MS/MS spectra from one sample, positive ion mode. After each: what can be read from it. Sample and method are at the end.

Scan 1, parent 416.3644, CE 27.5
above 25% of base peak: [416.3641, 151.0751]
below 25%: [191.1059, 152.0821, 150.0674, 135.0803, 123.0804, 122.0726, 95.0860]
Fragments with one fitting formula: 152.0821 C7H10N3O+, 123.0804 C8H11O+, 95.0860 C7H11+.

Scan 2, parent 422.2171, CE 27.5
above 25% of base peak: [193.0857 [C11H13O3+], 133.0646 [C9H9O+], 105.0701 [C8H9+]]
below 25%: [194.0933, 193.0497 [C10H9O4+], 165.0908 [C10H13O2+], 150.0674 [C9H10O2+•], 149.0233 [C8H5O3+], 137.0595 [C8H9O2+], 135.0803 [C9H11O+], 124.0518, 121.0649 [C8H9O+], 118.0414 [C8H6O+•], 103.0545 [C8H7+], 91.0546 [C7H7+], 79.0547 [C6H7+]]
[M+NH4]+ of C22H28O7; a weak lead is C=CCc1cc(OC)c(OC(C)C(O)c2cc(OC)c(O)c(OC)c2)c(OC)c1 or something close to it. Estimated probability 0.51.
Ranked candidates for C22H28O7 [M+NH4]+: C=CCc1cc(OC)c(OC(C)C(O)c2cc(OC)c(O)c(OC)c2)c(OC)c1 (0.31); C=CCc1cc(OC)c(OC(C)C(O)c2cc(O)c(OC)c(OC)c2)c(OC)c1 (0.08); other (0.61)

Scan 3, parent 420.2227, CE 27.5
above 25% of base peak: [223.1326 [C13H19O3+ (C6H15NO6 lost)], 197.1171 [C11H17O3+], 151.1116 [C10H15O+], 133.0494 [C5H9O4+], 123.1168 [C9H15+], 115.0391 [C5H7O3+], 107.0858 [C8H11+], 97.0287 [C5H5O2+], 91.0546 [C7H7+], 87.0445 [C4H7O2+], 85.0289 [C4H5O2+], 69.0342 [C4H5O+], 57.0343 [C3H5O+]]
below 25%: [241.1431 [C13H21O4+ (C6H13NO5 lost)], 177.1272 [C12H17O+], 159.1168 [C12H15+], 109.1015 [C8H13+], 105.0701 [C8H9+]]
C19H34NO9+; most likely C19H30O9 as [M+NH4]+. No structure assigned. Estimated probability 0.89.

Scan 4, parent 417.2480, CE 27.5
above 25% of base peak: [201.1636 [C15H21+], 167.0702 [C9H11O3+], 161.1324 [C12H17+], 159.1165 [C12H15+], 145.1011 [C11H13+], 133.1012 [C10H13+], 131.0853 [C10H11+], 121.1014 [C9H13+], 119.0856 [C9H11+], 109.1015 [C8H13+], 107.0858 [C8H11+], 105.0702 [C8H9+], 95.0859 [C7H11+], 93.0702 [C7H9+], 91.0546 [C7H7+], 81.0704 [C6H9+], 79.0548 [C6H7+], 67.0549 [C5H7+]]
C21H37O8+; most likely C21H36O8 as [M+H]+. No structure assigned. Estimated probability 0.85.

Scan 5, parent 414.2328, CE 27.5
above 25% of base peak: [145.0493 [C6H9O4+], 97.0286 [C5H5O2+], 85.0289 [C4H5O2+], 69.0341 [C4H5O+]]
below 25%: [163.0597 [C6H11O5+], 133.0493 [C5H9O4+], 127.0389 [C6H7O3+], 115.0390 [C5H7O3+], 109.0286 [C6H5O2+], 99.0441 [C5H7O2+], 87.0445 [C4H7O2+], 81.0340 [C5H5O+], 73.0290 [C3H5O2+], 61.0291 [C2H5O2+], 57.0343 [C3H5O+], 55.0187 [C3H3O+]]
[M+NH4]+ of C17H32O10; a weak lead is hexyl 6-O-pentopyranosylhexopyranoside, CCCCCCOC1OC(COC2OCC(O)C(O)C2O)C(O)C(O)C1O or something close to it. Likely class: Fatty Acyls. Estimated probability 0.61.
Ranked candidates for C17H32O10 [M+NH4]+: hexyl 6-O-pentopyranosylhexopyranoside, CCCCCCOC1OC(COC2OCC(O)C(O)C2O)C(O)C(O)C1O (0.61); 1-Hexanol arabinosylglucoside, CCCCCCOC1OC(COC2OC(CO)C(O)C2O)C(O)C(O)C1O (0.03); other (0.36)

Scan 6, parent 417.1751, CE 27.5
above 25% of base peak: [91.0546 [C7H7+], 85.0289 [C4H5O2+], 71.0497 [C4H7O+]]
below 25%: [147.0648 [C6H11O4+], 129.0545 [C6H9O3+], 111.0440 [C6H7O2+], 105.0699 [C8H9+], 97.0286 [C5H5O2+], 83.0497 [C5H7O+], 75.0446 [C3H7O2+], 73.0291 [C3H5O2+], 69.0341 [C4H5O+], 57.0343 [C3H5O+]]
[M+H]+ of C19H28O10; a weak lead is CC1OC(OC2C(OCc3ccccc3)OC(CO)C(O)C2O)C(O)C(O)C1O or something close to it. Likely class: Organooxygen compounds. Estimated probability 0.51.

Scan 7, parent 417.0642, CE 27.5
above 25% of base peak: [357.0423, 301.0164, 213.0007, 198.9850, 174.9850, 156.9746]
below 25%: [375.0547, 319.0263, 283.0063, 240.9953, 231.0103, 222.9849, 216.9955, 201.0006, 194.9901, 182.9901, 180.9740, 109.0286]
Formula candidates: C14H18NaO13+, score 0.37.

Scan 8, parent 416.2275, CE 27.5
above 25% of base peak: [219.1375 [C14H19O2+ (C6H15NO6 lost)], 201.1636 [C15H21+], 201.1271 [C14H17O+], 159.1169 [C12H15+], 157.1008 [C12H13+], 145.1010 [C11H13+], 131.0855 [C10H11+], 129.0699 [C10H9+], 119.0856 [C9H11+], 117.0700 [C9H9+], 105.0701 [C8H9+], 93.0703 [C7H9+], 91.0546 [C7H7+], 85.0289 [C4H5O2+], 81.0704 [C6H9+], 79.0548 [C6H7+], 67.0549 [C5H7+], 56.9656]
Ion formula probably C20H34NO8+. Estimated probability 0.59.

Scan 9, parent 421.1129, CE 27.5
above 25% of base peak: [289.0701 [C15H13O6+ (C5H8O4 lost)], 243.0649 [C14H11O4+ (C6H10O6 lost)], 215.0699 [C13H11O3+], 153.0181 [C7H5O4+], 149.0232 [C8H5O3+], 107.0494 [C7H7O+], 73.0290 [C3H5O2+], 57.0343 [C3H5O+]]
below 25%: [271.0598 [C15H11O5+ (C5H10O5 lost)], 197.0595 [C13H9O2+], 195.0283 [C9H7O5+], 169.0649 [C12H9O+], 167.0332 [C8H7O4+], 135.0436 [C8H7O2+], 121.0284 [C7H5O2+], 111.0442 [C6H7O2+], 61.0291 [C2H5O2+]]
C20H21O10+; most likely C20H20O10 as [M+H]+. No structure assigned. Estimated probability 0.96.
Ranked candidates for C20H20O10 [M+H]+: Tetrahydoxy-flavanone pentoside, O=C1c2c(O)cc(O)cc2OC(c2ccc(O)cc2)C1OC1OCC(O)C(O)C1O (0.11); other (0.89)

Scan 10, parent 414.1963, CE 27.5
above 25% of base peak: [235.1171 [C10H19O6+ (C6H13NO5 lost)], 217.1068 [C10H17O5+ (C6H15NO6 lost)], 171.1014 [C9H15O3+], 153.0908 [C9H13O2+], 135.0802 [C9H11O+], 109.1014 [C8H13+], 107.0857 [C8H11+], 93.0702 [C7H9+], 85.0289 [C4H5O2+], 79.0547 [C6H7+], 67.0549 [C5H7+]]
below 25%: [199.0961 [C10H15O4+], 181.0855 [C10H13O3+], 155.0703 [C8H11O3+], 125.0959 [C8H13O+], 117.0700 [C9H9+], 111.0806 [C7H11O+], 81.0704 [C6H9+]]
Ion formula probably C16H32NO11+. Estimated probability 0.57.

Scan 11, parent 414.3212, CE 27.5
above 25% of base peak: [143.1066 [C8H15O2+], 125.0961 [C8H13O+], 107.0858 [C8H11+], 93.0703 [C7H9+], 71.0498 [C4H7O+]]
below 25%: [201.1640 [C15H21+], 145.1010 [C11H13+], 135.1169 [C10H15+], 119.0855 [C9H11+], 105.0701 [C8H9+], 99.0808 [C6H11O+], 97.1015 [C7H13+], 95.0494 [C6H7O+], 91.0546 [C7H7+], 85.0653 [C5H9O+], 83.0861 [C6H11+], 81.0704 [C6H9+], 55.0551 [C4H7+]]
C23H44NO5+; most likely C23H40O5 as [M+NH4]+. No structure assigned. Estimated probability 0.87.

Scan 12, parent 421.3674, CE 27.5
above 25% of base peak: [421.3661 [C27H49O3+ (precursor)], 403.3578 [C27H47O2+ (H2O lost)], 137.0597 [C8H9O2+], 119.0857 [C9H11+], 95.0858 [C7H11+], 83.0496 [C5H7O+], 81.0704 [C6H9+], 69.0705 [C5H9+], 57.0707 [C4H9+], 55.0551 [C4H7+]]
below 25%: [375.3628 [C26H47O+ (CH2O2 lost)], 123.0806 [C8H11O+], 109.1015 [C8H13+], 107.0861 [C8H11+], 93.0703 [C7H9+], 83.0861 [C6H11+], 71.0862 [C5H11+], 67.0550 [C5H7+]]
C27H49O3+; most likely C27H48O3 as [M+H]+. No structure assigned. Estimated probability 0.71.

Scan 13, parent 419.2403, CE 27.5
above 25% of base peak: [275.1612 [C15H24NaO3+ (C7H12O3 lost)], 193.0832 [C9H14NaO3+], 177.0884 [C9H14NaO2+], 161.0569 [C8H10NaO2+], 119.0853 [C9H11+], 107.0857 [C8H11+], 105.0702 [C8H9+], 93.0702 [C7H9+], 81.0704 [C6H9+]]
below 25%: [145.1013 [C11H13+], 135.1168 [C10H15+], 133.1011 [C10H13+], 121.1012 [C9H13+], 95.0859 [C7H11+], 95.0496 [C6H7O+], 91.0545 [C7H7+], 79.0549 [C6H7+], 67.0550 [C5H7+]]
Ion formula probably C22H36NaO6+. Estimated probability 0.61.

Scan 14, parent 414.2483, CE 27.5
above 25% of base peak: [211.0961 [C11H15O4+], 137.0596 [C8H9O2+], 95.0495 [C6H7O+], 93.0703 [C7H9+], 91.0546 [C7H7+], 81.0704 [C6H9+]]
below 25%: [151.0753 [C9H11O2+], 133.1008 [C10H13+], 119.0856 [C9H11+], 111.0808 [C7H11O+], 109.1014 [C8H13+], 109.0651 [C7H9O+], 107.0858 [C8H11+], 105.0701 [C8H9+], 95.0858 [C7H11+], 79.0547 [C6H7+], 67.0550 [C5H7+], 55.0551 [C4H7+]]
C21H36NO7+; most likely C21H32O7 as [M+NH4]+. No structure assigned. Estimated probability 0.76.

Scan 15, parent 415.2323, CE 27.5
above 25% of base peak: [397.1641, 273.1120, 235.1688 [C15H23O2+ (C6H12O6 lost)], 217.1584 [C15H21O+ (C6H14O7 lost)], 199.1478 [C15H19+], 177.1270 [C12H17O+], 159.1166 [C12H15+], 157.1009 [C12H13+], 137.0596 [C8H9O2+], 133.1011 [C10H13+], 119.0856 [C9H11+], 107.0857 [C8H11+], 105.0701 [C8H9+], 95.0859 [C7H11+], 93.0702 [C7H9+], 85.0288 [C4H5O2+], 81.0704 [C6H9+]]
below 25%: [189.1635 [C14H21+]]
C21H35O8+; most likely C21H34O8 as [M+H]+. No structure assigned. Estimated probability 0.86.

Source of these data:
Study organism: Illicium henryi
Instrument: Q Exactive
Title: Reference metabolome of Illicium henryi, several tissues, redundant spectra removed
